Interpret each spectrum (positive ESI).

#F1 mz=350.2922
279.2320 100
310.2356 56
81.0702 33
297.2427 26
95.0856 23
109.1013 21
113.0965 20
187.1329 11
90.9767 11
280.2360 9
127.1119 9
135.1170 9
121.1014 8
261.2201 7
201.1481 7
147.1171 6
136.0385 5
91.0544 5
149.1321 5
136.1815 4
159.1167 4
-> Assigned ions: 297.2427 C18H33O3+, 279.2320 C18H31O2+, 81.0702 C6H9+. C18H40NO5+; most likely C18H36O5 as [M+NH4]+. No structure assigned. (p = 0.77). It comes off at 1.8 min.

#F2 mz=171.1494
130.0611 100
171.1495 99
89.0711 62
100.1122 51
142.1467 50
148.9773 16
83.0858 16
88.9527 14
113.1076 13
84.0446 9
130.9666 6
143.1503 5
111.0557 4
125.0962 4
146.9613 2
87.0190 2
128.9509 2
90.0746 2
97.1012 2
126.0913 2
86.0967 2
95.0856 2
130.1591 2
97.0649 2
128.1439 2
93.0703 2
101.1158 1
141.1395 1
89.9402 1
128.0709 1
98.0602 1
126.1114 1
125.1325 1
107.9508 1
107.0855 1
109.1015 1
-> Fragment formulas: 113.1076 C6H13N2+, 100.1122 C6H14N+, 89.0711 C3H9N2O+, 84.0446 C4H6NO+, 83.0858 C6H11+. C9H19N2O+; most likely C9H18N2O as [M+H]+. No structure assigned. (p = 0.82). It comes off at 1.9 min.
Structure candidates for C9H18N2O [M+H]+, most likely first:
- 0.15 2-amino-N-cyclohexylpropanamide, CC(N)C(=O)NC1CCCCC1
- 0.12 1-Cyclohexyl-3-ethylurea, CCNC(=O)NC1CCCCC1
- 0.73 none of these

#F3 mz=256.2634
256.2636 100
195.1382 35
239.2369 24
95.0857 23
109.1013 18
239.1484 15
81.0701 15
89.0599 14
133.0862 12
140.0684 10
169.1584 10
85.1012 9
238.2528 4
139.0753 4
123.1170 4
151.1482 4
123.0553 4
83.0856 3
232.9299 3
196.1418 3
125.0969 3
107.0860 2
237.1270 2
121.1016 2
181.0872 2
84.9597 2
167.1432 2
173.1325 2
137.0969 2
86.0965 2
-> C16H34NO+; most likely C16H33NO as [M+H]+. No structure assigned. (p = 0.94). It comes off at 1.9 min.
Structure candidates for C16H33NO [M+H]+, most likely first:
- 0.18 1-aminohexadecan-7-one, CCCCCCCCCC(=O)CCCCCCN
- 0.82 none of these

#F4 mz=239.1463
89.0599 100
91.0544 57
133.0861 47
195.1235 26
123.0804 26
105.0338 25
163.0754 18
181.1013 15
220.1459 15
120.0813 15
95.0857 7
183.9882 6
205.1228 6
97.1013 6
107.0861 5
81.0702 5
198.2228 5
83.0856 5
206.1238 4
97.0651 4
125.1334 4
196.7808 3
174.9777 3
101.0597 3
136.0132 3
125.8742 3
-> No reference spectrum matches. No confident formula. By mass alone: 97.1013 C7H13+, 95.0857 C7H11+, 91.0544 C7H7+. Commonly read as 91.0544 (benzyl or tropylium), though other structures fit. It comes off at 1.9 min.

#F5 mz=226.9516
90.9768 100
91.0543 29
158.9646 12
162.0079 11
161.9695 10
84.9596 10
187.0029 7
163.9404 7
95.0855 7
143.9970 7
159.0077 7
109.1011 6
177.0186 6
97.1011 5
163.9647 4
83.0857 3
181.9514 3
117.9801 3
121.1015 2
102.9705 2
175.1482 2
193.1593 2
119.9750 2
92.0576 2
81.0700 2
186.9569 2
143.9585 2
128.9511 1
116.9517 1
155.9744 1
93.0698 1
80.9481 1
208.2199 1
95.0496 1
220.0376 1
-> Likely inorganic or metal-containing ion. This scan alone may not settle the call. (p = 0.78). It comes off at 1.9 min.

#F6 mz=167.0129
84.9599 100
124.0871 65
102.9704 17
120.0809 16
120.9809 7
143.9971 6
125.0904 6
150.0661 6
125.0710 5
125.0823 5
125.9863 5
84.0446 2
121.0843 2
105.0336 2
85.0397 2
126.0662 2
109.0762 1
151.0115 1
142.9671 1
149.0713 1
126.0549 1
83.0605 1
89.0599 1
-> Reads as calcium adduct ion (CaC5H7N2O2+). (p = 0.89). It comes off at 1.9 min.

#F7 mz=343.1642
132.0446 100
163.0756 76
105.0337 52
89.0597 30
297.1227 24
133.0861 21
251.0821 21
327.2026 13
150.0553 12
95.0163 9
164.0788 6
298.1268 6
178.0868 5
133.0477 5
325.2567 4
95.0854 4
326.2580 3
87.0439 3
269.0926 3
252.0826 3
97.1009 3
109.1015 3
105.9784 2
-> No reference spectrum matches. Tentative formulas, best first: C19H23N2O4+ 0.11. Losses from the precursor: C2H6O to 297.1227. By mass alone: 133.0861 C6H13O3+, 89.0597 C4H9O2+. Commonly read as 133.0861 (polyethylene glycol unit), 89.0597 (polyethylene glycol unit), though other structures fit. It comes off at 2.0 min.

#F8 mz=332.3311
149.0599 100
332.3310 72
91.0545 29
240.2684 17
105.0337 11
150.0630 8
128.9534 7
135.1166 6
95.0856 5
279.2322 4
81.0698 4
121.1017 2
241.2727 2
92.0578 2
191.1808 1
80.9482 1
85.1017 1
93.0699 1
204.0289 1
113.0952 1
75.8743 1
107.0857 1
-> Assigned ions: 240.2684 C16H34N+, 135.1166 C10H15+, 95.0856 C7H11+, 91.0545 C7H7+. The ion is C23H42N+. It comes off at 2.0 min.

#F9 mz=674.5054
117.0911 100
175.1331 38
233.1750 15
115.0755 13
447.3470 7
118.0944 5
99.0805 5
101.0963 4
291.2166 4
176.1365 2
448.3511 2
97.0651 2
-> [M+NH4]+ of C33H68O12; probably PPG (11), CC(O)COC(C)COC(C)COC(C)COC(C)COC(C)COC(C)COC(C)COC(C)COC(C)COC(C)CO or a near isomer. (p = 0.80). It comes off at 2.0 min.
Structure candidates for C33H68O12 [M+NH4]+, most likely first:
- 0.41 PPG (11), CC(O)COC(C)COC(C)COC(C)COC(C)COC(C)COC(C)COC(C)COC(C)COC(C)COC(C)CO
- 0.59 none of these

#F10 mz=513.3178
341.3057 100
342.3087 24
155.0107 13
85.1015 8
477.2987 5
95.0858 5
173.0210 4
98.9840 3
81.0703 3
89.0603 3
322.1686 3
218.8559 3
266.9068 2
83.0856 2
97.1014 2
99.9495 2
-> Assigned ions: 477.2987 C24H46O7P+, 341.3057 C21H41O3+, 155.0107 C3H8O5P+, 95.0858 C7H11+, 85.1015 C6H13+. Probably LPG 18:0, C24H49O9P, as [M+H]+. (p = 0.73). It comes off at 2.0 min.

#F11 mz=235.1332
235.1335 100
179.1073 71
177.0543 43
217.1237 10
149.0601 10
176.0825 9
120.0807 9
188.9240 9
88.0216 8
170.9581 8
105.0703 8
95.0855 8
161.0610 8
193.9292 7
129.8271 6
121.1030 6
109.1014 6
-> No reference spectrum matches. Tentative formulas, best first: C14H19O3+ 0.93. Assuming C14H19O3+: fragments: 179.1073 C11H15O2+, 177.0543 C10H9O3+, 149.0601 C9H9O2+, 105.0703 C8H9+. Losses from the precursor: H2O to 217.1237. It comes off at 2.0 min.

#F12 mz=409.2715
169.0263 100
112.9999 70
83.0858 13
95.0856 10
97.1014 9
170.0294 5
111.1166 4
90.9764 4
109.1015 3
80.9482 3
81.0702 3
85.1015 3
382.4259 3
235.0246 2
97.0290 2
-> Fragments: 169.0263 C4H10O5P+, 112.9999 CH6O4P+, 111.1166 C8H15+, 97.1014 C7H13+, 95.0856 C7H11+, 83.0858 C6H11+. Ion formula probably C20H42O6P+. (p = 0.58). It comes off at 2.0 min.
Structure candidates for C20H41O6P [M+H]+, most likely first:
- 0.16 CCCCCCCCCCCCCCCC1OCC(COP(=O)(O)OC)O1 (in silico)
- 0.84 none of these

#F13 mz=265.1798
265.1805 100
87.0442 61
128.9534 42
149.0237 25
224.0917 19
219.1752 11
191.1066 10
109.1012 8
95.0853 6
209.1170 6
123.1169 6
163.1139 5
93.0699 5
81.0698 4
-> Fragments: 219.1752 C15H23O+, 209.1170 C12H17O3+, 191.1066 C12H15O2+, 109.1012 C8H13+, 95.0853 C7H11+, 87.0442 C4H7O2+. C16H25O3+; most likely C16H24O3 as [M+H]+. No structure assigned. (p = 0.76). It comes off at 2.1 min.

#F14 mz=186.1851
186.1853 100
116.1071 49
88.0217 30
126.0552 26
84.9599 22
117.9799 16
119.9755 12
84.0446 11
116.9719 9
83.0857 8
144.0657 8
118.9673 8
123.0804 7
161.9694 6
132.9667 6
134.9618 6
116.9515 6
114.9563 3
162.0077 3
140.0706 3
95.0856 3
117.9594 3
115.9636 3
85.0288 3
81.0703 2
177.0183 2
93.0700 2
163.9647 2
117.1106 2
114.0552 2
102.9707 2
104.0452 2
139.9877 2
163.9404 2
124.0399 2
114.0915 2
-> C11H24NO+; most likely C11H23NO as [M+H]+. No structure assigned. It comes off at 2.1 min.

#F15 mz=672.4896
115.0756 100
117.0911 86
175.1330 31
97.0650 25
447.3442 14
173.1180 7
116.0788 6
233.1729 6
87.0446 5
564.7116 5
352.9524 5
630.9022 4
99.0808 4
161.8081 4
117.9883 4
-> Fragment formulas: 117.0911 C6H13O2+, 115.0756 C6H11O2+. C33H70NO12+; most likely C33H66O12 as [M+NH4]+. No structure assigned. (p = 0.85). It comes off at 2.1 min.
Structure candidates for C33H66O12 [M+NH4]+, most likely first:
- 0.13 CC(O)COC(C)COC(C)COC(C)COC(C)COC(C)COC(C)COC(C)COC(C)COC(C)COCC1CO1 (in silico)
- 0.87 none of these

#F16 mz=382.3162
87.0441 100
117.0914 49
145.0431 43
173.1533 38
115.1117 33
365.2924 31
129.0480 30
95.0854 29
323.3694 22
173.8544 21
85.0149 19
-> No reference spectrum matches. No confident formula. By mass alone: 117.0914 C6H13O2+, 115.1117 C7H15O+, 87.0441 C4H7O2+. It comes off at 2.1 min.

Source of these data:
Acquired on: Q Exactive
Study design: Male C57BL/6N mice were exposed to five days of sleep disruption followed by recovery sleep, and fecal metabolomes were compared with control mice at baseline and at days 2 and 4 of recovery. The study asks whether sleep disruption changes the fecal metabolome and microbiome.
Method: C18 UHPLC, Q Exactive, positive mode
Run type: blank
Study: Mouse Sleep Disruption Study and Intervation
